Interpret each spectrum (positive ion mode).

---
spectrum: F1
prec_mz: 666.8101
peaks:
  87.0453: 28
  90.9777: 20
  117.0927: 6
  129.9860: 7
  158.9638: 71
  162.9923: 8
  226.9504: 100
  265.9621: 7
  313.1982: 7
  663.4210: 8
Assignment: Reads as inorganic or metal-containing ion. RT = 703 s

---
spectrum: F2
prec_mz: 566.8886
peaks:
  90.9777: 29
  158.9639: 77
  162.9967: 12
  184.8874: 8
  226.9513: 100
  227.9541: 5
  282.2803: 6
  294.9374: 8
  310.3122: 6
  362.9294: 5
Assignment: Reads as inorganic or metal-containing ion. RT = 723 s

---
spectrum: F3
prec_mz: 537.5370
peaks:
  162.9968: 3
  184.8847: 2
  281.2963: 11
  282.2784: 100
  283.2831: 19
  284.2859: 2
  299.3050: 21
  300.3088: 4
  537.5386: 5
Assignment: [M+H]+ of C34H68N2O2; a weak lead is N-[2-(hexadecanoylamino)ethyl]hexadecanamide, CCCCCCCCCCCCCCCC(=O)NCCNC(=O)CCCCCCCCCCCCCCC or something close to it. This scan alone may not settle the call. RT = 712 s.
Structure candidates for C34H68N2O2 [M+H]+, most likely first: 52% N-[2-(hexadecanoylamino)ethyl]hexadecanamide, CCCCCCCCCCCCCCCC(=O)NCCNC(=O)CCCCCCCCCCCCCCC | 48% none of these
Peaks: 537.5386 = precursor | 299.3050 = C18H39N2O+ | 282.2784 = C18H36NO+

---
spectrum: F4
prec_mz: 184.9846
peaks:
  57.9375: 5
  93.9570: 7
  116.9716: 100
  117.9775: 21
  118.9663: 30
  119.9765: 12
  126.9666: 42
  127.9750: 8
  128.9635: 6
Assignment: Reads as inorganic or metal-containing ion. RT = 676 s

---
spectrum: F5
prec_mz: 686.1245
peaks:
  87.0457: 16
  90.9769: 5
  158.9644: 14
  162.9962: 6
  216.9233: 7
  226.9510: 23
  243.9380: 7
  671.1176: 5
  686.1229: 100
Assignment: Reads as inorganic or metal-containing ion. RT = 716 s

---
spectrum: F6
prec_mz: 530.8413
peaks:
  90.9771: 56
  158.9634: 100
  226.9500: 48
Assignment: Likely salt cluster ion: C5H9O12Cl2Na7K+. RT = 730 s

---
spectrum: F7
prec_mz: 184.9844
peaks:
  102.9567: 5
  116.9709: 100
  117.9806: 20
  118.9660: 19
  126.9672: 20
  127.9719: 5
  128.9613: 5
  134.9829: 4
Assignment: Reads as inorganic or metal-containing ion. RT = 645 s

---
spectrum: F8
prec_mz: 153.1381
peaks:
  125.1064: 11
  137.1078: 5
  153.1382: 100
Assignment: Ion formula probably C9H17N2+. Class: Azepanes. This scan alone may not settle the call. RT = 652 s.
Peaks: 153.1382 = precursor | 137.1078 = C8H13N2+ (loss of CH4) | 125.1064 = C7H13N2+ (loss of C2H4)

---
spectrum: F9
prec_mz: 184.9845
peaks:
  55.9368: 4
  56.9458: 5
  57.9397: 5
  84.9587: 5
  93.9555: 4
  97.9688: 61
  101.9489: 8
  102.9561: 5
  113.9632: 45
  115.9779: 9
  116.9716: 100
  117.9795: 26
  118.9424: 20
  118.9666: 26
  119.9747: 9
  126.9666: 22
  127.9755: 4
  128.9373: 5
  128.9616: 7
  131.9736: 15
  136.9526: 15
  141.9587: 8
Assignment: Reads as inorganic or metal-containing ion. This scan alone may not settle the call. RT = 740 s

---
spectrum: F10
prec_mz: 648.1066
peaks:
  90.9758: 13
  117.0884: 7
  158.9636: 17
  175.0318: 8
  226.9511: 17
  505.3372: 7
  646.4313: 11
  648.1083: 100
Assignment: Reads as inorganic or metal-containing ion. RT = 682 s

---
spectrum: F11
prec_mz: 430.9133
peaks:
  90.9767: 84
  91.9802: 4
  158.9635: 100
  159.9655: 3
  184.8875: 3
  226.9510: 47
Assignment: Likely salt cluster ion: C6H6O12Na7+. RT = 735 s

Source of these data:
Sample origin: Mus musculus
Instrument: maXis
Study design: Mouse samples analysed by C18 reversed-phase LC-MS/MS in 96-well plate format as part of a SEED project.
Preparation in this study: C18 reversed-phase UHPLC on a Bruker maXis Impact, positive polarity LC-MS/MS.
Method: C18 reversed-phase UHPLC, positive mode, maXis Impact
Study: SEED - select analysis files
Tags: SEED
